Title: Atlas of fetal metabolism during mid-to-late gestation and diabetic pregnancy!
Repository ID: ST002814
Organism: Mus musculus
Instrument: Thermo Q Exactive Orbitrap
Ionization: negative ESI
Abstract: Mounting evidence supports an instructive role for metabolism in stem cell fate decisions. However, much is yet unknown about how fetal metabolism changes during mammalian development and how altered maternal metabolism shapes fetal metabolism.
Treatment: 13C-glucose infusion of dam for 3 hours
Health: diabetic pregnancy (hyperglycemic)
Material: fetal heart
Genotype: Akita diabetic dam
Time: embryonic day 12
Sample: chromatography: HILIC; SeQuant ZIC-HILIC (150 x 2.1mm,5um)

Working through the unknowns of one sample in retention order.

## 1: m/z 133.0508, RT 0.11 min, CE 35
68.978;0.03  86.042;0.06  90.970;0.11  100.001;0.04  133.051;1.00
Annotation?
Ion formula C5H9O4-; adduct and structure open.

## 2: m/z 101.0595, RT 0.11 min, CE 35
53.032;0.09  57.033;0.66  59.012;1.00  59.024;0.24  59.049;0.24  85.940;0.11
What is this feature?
Losses from the precursor: C2H2O to 59.049, C3H6 to 59.012. Formula: undetermined. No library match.

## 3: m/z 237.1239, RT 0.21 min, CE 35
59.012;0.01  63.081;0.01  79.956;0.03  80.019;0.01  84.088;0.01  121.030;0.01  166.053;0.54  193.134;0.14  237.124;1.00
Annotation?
Ion formula probably C12H17N2O3-. This scan alone may not settle the call.

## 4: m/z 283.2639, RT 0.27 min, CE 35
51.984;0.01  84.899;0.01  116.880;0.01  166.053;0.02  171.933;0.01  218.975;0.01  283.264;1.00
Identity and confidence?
Ion formula probably C18H35O2-.

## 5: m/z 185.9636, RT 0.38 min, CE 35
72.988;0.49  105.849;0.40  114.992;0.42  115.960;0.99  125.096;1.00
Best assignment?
Reads as inorganic or metal-containing ion. This scan alone may not settle the call. Estimated probability 0.78.

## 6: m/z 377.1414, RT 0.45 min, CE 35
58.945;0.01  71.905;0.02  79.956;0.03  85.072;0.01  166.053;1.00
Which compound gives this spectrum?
Candidate ion formulas, none certain: C24H17N4O-, score 0.19. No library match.

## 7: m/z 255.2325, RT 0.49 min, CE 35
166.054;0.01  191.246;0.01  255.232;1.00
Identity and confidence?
Ion formula C16H31O2-; adduct and structure open. This scan alone may not settle the call.

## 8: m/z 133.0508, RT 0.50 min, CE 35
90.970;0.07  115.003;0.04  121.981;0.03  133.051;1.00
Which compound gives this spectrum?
Ion formula C5H9O4-; adduct and structure open.

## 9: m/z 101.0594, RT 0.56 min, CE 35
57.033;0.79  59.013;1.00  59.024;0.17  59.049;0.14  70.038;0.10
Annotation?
Losses from the precursor: C2H2O to 59.049, C3H6 to 59.013. Formula: undetermined. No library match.

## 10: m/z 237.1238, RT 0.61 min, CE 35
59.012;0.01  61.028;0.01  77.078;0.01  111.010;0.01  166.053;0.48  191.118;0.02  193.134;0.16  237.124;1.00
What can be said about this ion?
Ion formula probably C12H17N2O3-. This scan alone may not settle the call.

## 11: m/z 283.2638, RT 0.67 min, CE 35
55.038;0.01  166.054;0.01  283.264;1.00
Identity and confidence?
Ion formula C18H35O2-; adduct and structure open. This scan alone may not settle the call.

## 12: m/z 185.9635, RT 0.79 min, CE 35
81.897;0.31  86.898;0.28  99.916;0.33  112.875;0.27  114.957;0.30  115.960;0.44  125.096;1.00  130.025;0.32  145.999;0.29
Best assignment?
Reads as inorganic or metal-containing ion. Estimated probability 0.65.

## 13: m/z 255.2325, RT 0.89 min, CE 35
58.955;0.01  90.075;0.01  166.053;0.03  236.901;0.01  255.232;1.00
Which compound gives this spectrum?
Ion formula probably C16H31O2-.

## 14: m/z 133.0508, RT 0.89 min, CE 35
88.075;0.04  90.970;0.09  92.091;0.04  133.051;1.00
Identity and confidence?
Ion formula C5H9O4-; adduct and structure open.

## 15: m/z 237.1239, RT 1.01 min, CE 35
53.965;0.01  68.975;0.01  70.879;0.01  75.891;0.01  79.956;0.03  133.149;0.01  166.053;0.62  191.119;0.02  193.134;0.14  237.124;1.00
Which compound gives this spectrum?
Ion formula probably C12H17N2O3-. This scan alone may not settle the call.

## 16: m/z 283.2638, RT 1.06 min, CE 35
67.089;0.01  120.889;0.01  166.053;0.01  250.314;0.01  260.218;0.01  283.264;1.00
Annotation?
Ion formula probably C18H35O2-.

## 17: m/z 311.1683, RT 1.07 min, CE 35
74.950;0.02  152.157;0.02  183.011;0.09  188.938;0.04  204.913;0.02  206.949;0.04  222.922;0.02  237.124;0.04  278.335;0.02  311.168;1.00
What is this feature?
Ion formula probably C17H27O3S-. This spectrum alone may not be enough to confirm it.

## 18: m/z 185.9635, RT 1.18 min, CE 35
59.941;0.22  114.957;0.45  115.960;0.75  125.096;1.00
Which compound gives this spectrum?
Reads as inorganic or metal-containing ion. This scan alone may not settle the call. Estimated probability 0.78.

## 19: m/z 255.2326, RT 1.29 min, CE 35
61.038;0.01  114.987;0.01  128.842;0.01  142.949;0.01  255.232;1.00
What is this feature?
Ion formula probably C16H31O2-.

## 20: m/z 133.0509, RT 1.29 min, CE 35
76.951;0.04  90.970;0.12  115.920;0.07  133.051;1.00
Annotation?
Ion formula C5H9O4-; adduct and structure open.

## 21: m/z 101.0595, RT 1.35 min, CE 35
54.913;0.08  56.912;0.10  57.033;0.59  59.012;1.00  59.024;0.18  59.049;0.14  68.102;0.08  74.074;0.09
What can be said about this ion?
Losses from the precursor: C2H2O to 59.049, C3H6 to 59.012. Formula: undetermined. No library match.

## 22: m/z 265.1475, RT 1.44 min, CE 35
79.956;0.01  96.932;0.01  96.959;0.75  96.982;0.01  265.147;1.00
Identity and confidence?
Likely formula C12H26O4S ([M-H]-, ion C12H25O4S-).

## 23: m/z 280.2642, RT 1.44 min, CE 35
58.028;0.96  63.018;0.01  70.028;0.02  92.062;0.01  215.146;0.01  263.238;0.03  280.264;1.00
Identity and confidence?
Ion formula C18H34NO-; adduct and structure open.

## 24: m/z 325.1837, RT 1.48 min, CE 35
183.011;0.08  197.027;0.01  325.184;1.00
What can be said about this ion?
Ion formula C18H29O3S-; adduct and structure open. This scan alone may not settle the call.

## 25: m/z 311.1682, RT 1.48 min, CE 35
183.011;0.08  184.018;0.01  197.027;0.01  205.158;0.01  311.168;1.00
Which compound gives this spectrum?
Ion formula probably C17H27O3S-. This scan alone may not settle the call.

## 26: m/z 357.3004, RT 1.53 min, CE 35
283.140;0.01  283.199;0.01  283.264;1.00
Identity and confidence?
Ion formula C21H41O4-; adduct and structure open. This scan alone may not settle the call. Estimated probability 0.98.
Peak formulas, by exact mass: 283.264 = C18H35O2-

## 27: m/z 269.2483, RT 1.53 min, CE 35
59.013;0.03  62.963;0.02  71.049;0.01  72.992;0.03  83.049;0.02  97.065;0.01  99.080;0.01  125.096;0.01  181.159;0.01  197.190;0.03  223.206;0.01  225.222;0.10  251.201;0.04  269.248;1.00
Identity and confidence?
Ion formula probably C17H33O2-. The spectrum may be mixed.

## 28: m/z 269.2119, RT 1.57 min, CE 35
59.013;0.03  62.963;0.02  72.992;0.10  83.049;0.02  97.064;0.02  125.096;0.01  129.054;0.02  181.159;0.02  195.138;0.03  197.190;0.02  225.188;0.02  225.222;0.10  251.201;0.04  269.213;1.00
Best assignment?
Ion formula probably C16H29O3-.

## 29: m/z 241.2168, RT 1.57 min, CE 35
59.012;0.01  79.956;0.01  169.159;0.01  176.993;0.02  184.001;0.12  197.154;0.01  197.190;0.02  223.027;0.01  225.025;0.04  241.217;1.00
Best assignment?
Ion formula probably C15H29O2-.
